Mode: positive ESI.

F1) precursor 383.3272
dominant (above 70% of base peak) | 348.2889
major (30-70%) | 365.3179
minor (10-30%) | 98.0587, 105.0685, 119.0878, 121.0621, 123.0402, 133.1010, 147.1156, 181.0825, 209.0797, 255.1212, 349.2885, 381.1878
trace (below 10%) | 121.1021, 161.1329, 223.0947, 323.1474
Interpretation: Ion formula probably C22H43N2O3+. This spectrum alone may not be enough to confirm it. Observed at 327 s.

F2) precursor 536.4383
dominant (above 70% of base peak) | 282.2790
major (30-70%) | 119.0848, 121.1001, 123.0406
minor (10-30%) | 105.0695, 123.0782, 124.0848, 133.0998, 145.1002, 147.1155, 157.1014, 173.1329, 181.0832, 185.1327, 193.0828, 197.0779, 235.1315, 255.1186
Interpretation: Small ions: 157.1014 C12H13+, 147.1155 C11H15+, 145.1002 C11H13+, 119.0848 C9H11+, 105.0695 C8H9+. No formula scored well. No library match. Observed at 730 s.

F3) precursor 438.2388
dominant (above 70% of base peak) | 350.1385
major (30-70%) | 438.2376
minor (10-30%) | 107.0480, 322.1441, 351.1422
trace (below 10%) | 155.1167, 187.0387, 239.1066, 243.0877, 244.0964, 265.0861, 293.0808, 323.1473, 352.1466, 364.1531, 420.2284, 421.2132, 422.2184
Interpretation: [M+H]+ of C25H31N3O4; best candidate, uncertain: Lunarine, O=C1CCC23C=CC(=O)NCCCCNCCCNC(=O)C=Cc4ccc(c2c4)OC3C1. (p = 0.52). Observed at 220 s.
Fragment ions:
107.0480 = C7H7O+
155.1167 = C8H15N2O+
187.0387 = C11H7O3+
265.0861 = C17H13O3+
293.0808 = C18H13O4+
322.1441 = C20H20NO3+
350.1385 = C21H20NO4+ loss of C4H12N2
420.2284 = C25H30N3O3+ loss of H2O
438.2376 = precursor
Possible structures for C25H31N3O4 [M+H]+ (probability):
Lunarine, O=C1CCC23C=CC(=O)NCCCCNCCCNC(=O)C=Cc4ccc(c2c4)OC3C1: 0.52
O=C1CCC23C=CC(=O)NCCCNCCCCNC(=O)C=Cc4ccc(c2c4)OC3C1: 0.07
none of these: 0.41

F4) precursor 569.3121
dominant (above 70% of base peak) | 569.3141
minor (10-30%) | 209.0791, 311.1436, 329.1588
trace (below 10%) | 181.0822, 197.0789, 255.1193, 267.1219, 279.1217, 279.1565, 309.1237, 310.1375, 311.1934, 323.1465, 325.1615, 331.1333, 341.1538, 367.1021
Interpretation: Ion formula probably C24H50NaO13+. Another ion of the same compound would help confirm this. Observed at 231 s.

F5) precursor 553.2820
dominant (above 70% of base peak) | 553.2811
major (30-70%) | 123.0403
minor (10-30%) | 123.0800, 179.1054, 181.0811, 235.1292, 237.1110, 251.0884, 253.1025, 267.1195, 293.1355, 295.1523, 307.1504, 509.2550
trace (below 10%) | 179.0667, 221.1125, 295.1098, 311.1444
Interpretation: No formula scored well. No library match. Observed at 451 s.

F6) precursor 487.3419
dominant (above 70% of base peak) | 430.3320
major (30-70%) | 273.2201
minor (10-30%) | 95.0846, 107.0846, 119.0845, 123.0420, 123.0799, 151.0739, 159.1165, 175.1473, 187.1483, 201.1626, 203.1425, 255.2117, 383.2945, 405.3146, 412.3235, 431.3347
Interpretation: The ion is C30H47O5+. (p = 0.91). Observed at 335 s.
Fragment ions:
95.0846 = C7H11+
107.0846 = C8H11+
119.0845 = C9H11+
151.0739 = C9H11O2+
159.1165 = C12H15+
175.1473 = C13H19+
187.1483 = C14H19+
201.1626 = C15H21+
203.1425 = C14H19O+
273.2201 = C19H29O+
383.2945 = C26H39O2+
405.3146 = C29H41O+ loss of CH6O4
Possible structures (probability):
Quillaic acid, CC1(C)CCC2(C(=O)O)C(O)CC3(C)C(=CCC4C5(C)CCC(O)C(C)(C=O)C5CCC43C)C2C1 as [M+H]+: 0.11
Myrianthic acid, CC1CCC2(C(=O)O)CCC3(C)C(=CCC4C5(C)CC(O)C(O)C(C)(CO)C5CCC43C)C2C1(C)O as [M+H-H2O]+: 0.05
1,2,3,19-Tetrahydroxyurs-12-en-28-oic acid, CC1CCC2(C(=O)O)CCC3(C)C(=CCC4C5(C)C(O)C(O)C(O)C(C)(C)C5CCC43C)C2C1(C)O as [M+H-H2O]+: 0.05
none of these: 0.79

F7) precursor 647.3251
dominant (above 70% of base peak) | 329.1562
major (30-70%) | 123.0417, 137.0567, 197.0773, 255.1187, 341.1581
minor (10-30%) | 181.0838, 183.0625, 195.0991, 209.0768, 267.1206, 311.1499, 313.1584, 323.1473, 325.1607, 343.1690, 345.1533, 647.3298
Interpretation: Tentative formulas, best first: C29H52NaO14+ 0.17. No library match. Observed at 765 s.

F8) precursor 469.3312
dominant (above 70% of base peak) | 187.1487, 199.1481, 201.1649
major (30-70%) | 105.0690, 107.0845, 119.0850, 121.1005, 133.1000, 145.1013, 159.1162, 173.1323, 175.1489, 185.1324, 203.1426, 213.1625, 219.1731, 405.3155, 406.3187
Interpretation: The ion is C30H45O4+. (p = 1.00). Observed at 335 s.
Fragment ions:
105.0690 = C8H9+
107.0845 = C8H11+
119.0850 = C9H11+
133.1000 = C10H13+
145.1013 = C11H13+
159.1162 = C12H15+
173.1323 = C13H17+
185.1324 = C14H17+
199.1481 = C15H19+
203.1426 = C14H19O+
213.1625 = C16H21+
219.1731 = C15H23O+
405.3155 = C29H41O+ loss of CH2O2 + H2O

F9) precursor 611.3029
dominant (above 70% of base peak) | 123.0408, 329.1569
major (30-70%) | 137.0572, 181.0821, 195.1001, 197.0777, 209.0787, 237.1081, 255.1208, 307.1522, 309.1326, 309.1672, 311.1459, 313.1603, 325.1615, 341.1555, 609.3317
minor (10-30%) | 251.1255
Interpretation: Tentative formulas, best first: C29H48NaO12+ 0.19. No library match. Observed at 752 s.

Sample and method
Species named by the depositors: Homo sapiens
Mass spectrometer: maXis
Sample: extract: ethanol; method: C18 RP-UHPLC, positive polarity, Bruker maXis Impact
Dataset: CIAO C18-LC-MS/MS Positive Polarity
Keywords: fecal, plasma, food
